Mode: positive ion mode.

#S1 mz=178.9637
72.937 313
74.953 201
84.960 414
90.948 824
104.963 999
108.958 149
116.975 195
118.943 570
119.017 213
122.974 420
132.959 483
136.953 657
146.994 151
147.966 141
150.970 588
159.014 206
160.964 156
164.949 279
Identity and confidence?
Likely inorganic or metal-containing ion. Elutes at 3.7 min.

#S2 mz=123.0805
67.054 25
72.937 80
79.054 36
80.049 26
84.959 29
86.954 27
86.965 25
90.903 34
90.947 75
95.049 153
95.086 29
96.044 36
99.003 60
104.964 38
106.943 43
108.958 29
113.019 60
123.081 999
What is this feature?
Ion formula C8H11O+; adduct and structure open. May be an in-source fragment. Elutes at 3.7 min.

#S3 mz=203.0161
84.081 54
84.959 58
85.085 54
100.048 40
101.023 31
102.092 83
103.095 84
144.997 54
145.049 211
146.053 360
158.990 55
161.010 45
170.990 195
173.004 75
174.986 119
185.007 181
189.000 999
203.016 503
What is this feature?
Likely calcium adduct ion: CaC5H11N2O2S+. A better scan would help confirm this. Elutes at 3.7 min.

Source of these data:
Organism: Mus musculus
Acquired on: Q Exactive HF
Material: pancreatic islets
Project: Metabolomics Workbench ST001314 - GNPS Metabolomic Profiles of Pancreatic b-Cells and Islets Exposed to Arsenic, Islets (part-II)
